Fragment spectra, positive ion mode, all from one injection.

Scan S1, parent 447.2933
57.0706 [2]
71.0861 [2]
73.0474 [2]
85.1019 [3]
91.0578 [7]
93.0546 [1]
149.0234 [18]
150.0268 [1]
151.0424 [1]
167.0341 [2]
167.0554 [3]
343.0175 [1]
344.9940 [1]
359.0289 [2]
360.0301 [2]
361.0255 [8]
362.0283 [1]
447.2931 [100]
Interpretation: Composition C21H44NaO8+; not identified further. This ion alone may not settle the call. Retention time: 0.5 min.

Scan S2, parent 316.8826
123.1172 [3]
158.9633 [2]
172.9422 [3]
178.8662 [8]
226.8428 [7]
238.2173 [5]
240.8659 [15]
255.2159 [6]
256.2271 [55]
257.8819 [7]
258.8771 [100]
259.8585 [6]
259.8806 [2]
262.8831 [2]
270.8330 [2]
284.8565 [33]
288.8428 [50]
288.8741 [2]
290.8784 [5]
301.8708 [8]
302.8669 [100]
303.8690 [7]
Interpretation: Likely inorganic or metal-containing ion. (p = 0.80). Retention time: 0.5 min.

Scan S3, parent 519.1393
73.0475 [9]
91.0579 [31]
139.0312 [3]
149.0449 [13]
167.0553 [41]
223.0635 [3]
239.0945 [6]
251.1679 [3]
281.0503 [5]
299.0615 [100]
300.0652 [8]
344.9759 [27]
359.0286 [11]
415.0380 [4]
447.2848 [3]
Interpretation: Likely siloxane background ion. (p = 0.95). Retention time: 0.5 min.

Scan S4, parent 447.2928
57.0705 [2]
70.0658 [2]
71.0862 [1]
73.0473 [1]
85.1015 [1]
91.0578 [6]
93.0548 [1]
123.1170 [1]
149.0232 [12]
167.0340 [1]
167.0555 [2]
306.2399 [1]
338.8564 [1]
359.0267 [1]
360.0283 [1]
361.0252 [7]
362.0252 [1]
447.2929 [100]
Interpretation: By mass alone: 85.1015 C6H13+, 71.0862 C5H11+, 70.0658 C4H8N+, 57.0705 C4H9+. No confident formula. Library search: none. Retention time: 0.6 min.

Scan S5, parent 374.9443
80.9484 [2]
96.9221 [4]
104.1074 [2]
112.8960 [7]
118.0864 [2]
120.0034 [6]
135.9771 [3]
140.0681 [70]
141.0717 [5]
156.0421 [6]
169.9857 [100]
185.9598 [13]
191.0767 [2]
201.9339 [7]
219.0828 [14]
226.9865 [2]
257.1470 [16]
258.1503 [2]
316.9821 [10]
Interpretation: Likely inorganic or metal-containing ion. (p = 0.80). Retention time: 0.8 min.

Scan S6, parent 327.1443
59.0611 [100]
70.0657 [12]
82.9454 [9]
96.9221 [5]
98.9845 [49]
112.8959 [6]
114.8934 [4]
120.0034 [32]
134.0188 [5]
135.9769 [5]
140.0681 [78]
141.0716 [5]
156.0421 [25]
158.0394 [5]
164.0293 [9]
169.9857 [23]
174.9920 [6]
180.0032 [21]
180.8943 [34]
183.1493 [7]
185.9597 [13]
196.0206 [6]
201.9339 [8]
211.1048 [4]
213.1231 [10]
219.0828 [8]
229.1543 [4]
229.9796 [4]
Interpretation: By mass alone: 70.0657 C4H8N+, 59.0611 C2H7N2+. No confident formula. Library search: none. Retention time: 0.8 min.

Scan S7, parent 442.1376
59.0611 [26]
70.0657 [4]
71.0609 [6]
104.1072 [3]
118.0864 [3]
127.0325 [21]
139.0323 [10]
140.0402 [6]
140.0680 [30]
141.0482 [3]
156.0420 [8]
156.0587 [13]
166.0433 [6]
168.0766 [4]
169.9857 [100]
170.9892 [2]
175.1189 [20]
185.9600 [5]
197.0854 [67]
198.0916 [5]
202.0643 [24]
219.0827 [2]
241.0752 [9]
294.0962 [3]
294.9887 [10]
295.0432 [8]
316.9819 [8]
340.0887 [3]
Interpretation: By mass alone: 71.0609 C3H7N2+, 59.0611 C2H7N2+. No confident formula. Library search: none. Retention time: 0.8 min.

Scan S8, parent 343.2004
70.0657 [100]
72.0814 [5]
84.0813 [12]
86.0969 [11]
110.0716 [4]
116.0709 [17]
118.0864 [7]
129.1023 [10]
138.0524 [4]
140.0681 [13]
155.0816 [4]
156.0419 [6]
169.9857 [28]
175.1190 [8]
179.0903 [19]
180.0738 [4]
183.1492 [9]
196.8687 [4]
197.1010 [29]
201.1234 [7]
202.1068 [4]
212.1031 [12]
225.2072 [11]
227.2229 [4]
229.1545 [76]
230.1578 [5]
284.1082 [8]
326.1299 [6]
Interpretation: By mass alone: 129.1023 C6H13N2O+, 118.0864 C5H12NO2+, 116.0709 C5H10NO2+, 86.0969 C5H12N+, 84.0813 C5H10N+, 72.0814 C4H10N+, 70.0657 C4H8N+. No confident formula. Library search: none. Retention time: 0.8 min.

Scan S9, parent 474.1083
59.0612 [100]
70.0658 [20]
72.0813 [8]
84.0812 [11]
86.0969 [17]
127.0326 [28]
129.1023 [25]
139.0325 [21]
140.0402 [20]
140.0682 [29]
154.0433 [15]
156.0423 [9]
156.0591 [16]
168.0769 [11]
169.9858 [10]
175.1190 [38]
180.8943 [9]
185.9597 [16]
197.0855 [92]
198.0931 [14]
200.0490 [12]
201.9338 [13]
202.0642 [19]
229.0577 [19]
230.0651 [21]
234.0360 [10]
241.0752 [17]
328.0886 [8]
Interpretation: By mass alone: 168.0769 C7H10N3O2+, 129.1023 C6H13N2O+, 86.0969 C5H12N+, 84.0812 C5H10N+, 72.0813 C4H10N+, 70.0658 C4H8N+. No confident formula. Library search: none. Retention time: 0.8 min.

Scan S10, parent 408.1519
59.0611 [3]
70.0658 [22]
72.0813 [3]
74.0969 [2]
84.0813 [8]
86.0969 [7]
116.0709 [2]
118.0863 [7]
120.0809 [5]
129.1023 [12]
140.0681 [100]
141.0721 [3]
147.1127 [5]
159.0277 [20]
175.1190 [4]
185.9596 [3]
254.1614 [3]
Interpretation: By mass alone: 129.1023 C6H13N2O+, 120.0809 C8H10N+, 118.0863 C5H12NO2+, 86.0969 C5H12N+, 84.0813 C5H10N+, 70.0658 C4H8N+. No confident formula. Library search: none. Retention time: 0.8 min.

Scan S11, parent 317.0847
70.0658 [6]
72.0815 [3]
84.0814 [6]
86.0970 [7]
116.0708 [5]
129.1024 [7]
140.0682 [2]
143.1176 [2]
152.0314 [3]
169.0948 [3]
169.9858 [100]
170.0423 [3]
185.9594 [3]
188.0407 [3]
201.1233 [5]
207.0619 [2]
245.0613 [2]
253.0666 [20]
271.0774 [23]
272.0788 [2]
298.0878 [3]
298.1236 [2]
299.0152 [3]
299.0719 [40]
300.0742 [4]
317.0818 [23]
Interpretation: By mass alone: 116.0708 C5H10NO2+, 86.0970 C5H12N+, 84.0814 C5H10N+, 70.0658 C4H8N+. No confident formula. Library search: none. Retention time: 0.8 min.

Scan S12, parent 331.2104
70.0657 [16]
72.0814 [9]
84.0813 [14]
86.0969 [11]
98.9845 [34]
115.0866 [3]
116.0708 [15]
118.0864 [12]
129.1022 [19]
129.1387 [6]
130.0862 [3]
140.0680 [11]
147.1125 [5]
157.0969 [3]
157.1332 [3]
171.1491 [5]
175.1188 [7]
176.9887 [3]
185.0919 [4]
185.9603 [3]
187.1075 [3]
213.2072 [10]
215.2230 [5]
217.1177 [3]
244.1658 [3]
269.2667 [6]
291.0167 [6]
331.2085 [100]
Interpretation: By mass alone: 129.1387 C7H17N2+, 129.1022 C6H13N2O+, 118.0864 C5H12NO2+, 116.0708 C5H10NO2+, 115.0866 C5H11N2O+, 86.0969 C5H12N+, 84.0813 C5H10N+, 72.0814 C4H10N+, 70.0657 C4H8N+. No confident formula. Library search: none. Retention time: 0.8 min.

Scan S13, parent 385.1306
59.0499 [6] <C3H7O+>
59.0611 [10] <C2H7N2+>
70.0657 [15] <C4H8N+>
72.0814 [4]
84.0813 [8] <C5H10N+>
86.0969 [8] <C5H12N+>
88.0222 [8] <C3H6NS+>
110.0715 [15] <C5H8N3+>
116.0708 [4] <C5H10NO2+>
118.0864 [5] <C5H12NO2+>
127.0325 [4]
129.1023 [9] <C6H13N2O+>
134.0270 [100] <C4H8NO2S+>
136.0617 [73]
140.0681 [6]
156.0767 [13] <C6H10N3O2+>
169.9857 [4]
175.1192 [6] <C6H15N4O2+>
198.9741 [5]
229.9805 [5]
237.0326 [7]
239.0284 [6]
250.0745 [6] <C9H16NO5S+>
252.0739 [5] <C9H10N5O4+>
255.0428 [4]
260.0270 [14]
324.0324 [5]
342.0424 [7]
Interpretation: [M+H]+ of C14H20N6O5S; probably S-adenosylhomocysteine, Nc1ncnc2c1ncn2C1OC(CSCCC(N)C(=O)O)C(O)C1O or a near isomer. (p = 0.71). Retention time: 0.8 min.
Ranked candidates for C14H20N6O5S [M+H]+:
  0.31 S-adenosylhomocysteine, Nc1ncnc2c1ncn2C1OC(CSCCC(N)C(=O)O)C(O)C1O
  0.69 not listed

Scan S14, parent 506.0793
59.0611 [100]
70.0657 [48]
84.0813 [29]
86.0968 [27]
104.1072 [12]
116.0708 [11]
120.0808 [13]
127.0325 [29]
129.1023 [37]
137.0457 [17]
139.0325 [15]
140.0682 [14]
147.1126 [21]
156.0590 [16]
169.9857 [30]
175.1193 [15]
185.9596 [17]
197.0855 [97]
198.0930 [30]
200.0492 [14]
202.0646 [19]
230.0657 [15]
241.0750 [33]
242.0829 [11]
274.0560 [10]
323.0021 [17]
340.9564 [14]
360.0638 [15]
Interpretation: By mass alone: 147.1126 C6H15N2O2+, 129.1023 C6H13N2O+, 120.0808 C8H10N+, 116.0708 C5H10NO2+, 104.1072 C5H14NO+, 86.0968 C5H12N+, 84.0813 C5H10N+, 70.0657 C4H8N+, 59.0611 C2H7N2+. No confident formula. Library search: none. Retention time: 0.8 min.

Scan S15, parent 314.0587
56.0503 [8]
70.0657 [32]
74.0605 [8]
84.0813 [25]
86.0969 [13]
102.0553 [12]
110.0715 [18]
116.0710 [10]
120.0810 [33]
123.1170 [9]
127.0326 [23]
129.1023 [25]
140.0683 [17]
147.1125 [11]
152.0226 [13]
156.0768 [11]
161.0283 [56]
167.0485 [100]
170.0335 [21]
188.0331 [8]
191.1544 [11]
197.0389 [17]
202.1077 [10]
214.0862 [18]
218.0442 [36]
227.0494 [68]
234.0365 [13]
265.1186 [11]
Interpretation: By mass alone: 156.0768 C6H10N3O2+, 110.0715 C5H8N3+, 102.0553 C4H8NO2+, 86.0969 C5H12N+, 84.0813 C5H10N+, 74.0605 C3H8NO+, 70.0657 C4H8N+. No confident formula. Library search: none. Retention time: 0.8 min.

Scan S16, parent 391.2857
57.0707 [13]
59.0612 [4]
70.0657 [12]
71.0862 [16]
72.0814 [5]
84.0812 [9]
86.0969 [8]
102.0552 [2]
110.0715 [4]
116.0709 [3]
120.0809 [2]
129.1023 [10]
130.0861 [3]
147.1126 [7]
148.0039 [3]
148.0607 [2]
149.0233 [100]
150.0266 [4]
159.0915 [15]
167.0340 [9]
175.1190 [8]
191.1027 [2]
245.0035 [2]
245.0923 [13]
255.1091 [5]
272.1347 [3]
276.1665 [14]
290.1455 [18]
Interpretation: By mass alone: 159.0915 C10H11N2+, 129.1023 C6H13N2O+, 86.0969 C5H12N+, 84.0812 C5H10N+, 72.0814 C4H10N+, 71.0862 C5H11+, 70.0657 C4H8N+. No confident formula. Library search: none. Retention time: 0.9 min.

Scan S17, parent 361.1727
59.0612 [8] <C2H7N2+>
70.0657 [25] <C4H8N+>
72.0814 [23] <C4H10N+>
84.0812 [28] <C5H10N+>
86.0969 [54] <C5H12N+>
88.0397 [7] <C3H6NO2+>
116.0709 [9] <C5H10NO2+>
118.0864 [9] <C5H12NO2+>
120.0809 [7] <C8H10N+>
129.1022 [47] <C6H13N2O+>
130.0862 [10] <C6H12NO2+>
133.0608 [15] <C4H9N2O3+>
147.1126 [19] <C6H15N2O2+>
175.1193 [15] <C6H15N4O2+>
183.1125 [9] <C9H15N2O2+>
185.1646 [8] <C10H21N2O+>
186.1237 [8] <C8H16N3O2+>
187.1075 [15] <C8H15N2O3+>
200.1390 [11] <C9H18N3O2+>
201.1232 [20] <C9H17N2O3+>
214.0061 [100]
215.1384 [9]
246.1555 [9]
254.1174 [9]
278.9958 [17]
297.0064 [21]
315.1338 [18]
325.0015 [25]
Interpretation: C14H25N4O7+; most likely C14H24N4O7 as [M+H]+. No structure assigned. A better scan would help confirm this. (p = 0.77). Retention time: 0.9 min.

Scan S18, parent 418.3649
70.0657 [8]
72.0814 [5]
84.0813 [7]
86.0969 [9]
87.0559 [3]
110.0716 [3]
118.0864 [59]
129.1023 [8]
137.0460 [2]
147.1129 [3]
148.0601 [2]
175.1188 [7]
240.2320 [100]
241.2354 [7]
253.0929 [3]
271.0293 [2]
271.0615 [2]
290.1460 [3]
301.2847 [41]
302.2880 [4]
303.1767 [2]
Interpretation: By mass alone: 129.1023 C6H13N2O+, 118.0864 C5H12NO2+, 86.0969 C5H12N+, 84.0813 C5H10N+, 72.0814 C4H10N+, 70.0657 C4H8N+. No confident formula. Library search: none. Retention time: 0.9 min.

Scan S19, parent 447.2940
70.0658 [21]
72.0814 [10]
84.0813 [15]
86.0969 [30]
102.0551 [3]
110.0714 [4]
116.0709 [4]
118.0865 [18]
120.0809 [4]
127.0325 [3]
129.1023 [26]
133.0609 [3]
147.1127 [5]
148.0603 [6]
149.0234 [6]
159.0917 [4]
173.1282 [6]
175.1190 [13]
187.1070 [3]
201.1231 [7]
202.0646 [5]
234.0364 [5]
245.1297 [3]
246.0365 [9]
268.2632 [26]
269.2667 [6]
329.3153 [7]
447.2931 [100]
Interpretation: By mass alone: 159.0917 C10H11N2+, 147.1127 C6H15N2O2+, 129.1023 C6H13N2O+, 120.0809 C8H10N+, 118.0865 C5H12NO2+, 116.0709 C5H10NO2+, 110.0714 C5H8N3+, 102.0551 C4H8NO2+, 86.0969 C5H12N+, 84.0813 C5H10N+, 72.0814 C4H10N+, 70.0658 C4H8N+. No confident formula. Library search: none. Retention time: 0.9 min.

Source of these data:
Organism or sample type: Bathymodiolus azoricus
Mass spectrometer: Q Exactive
Preparation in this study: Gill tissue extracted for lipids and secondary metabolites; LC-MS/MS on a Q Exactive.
Sample metadata: material: gill tissue
Study: Bathymodiolus comp
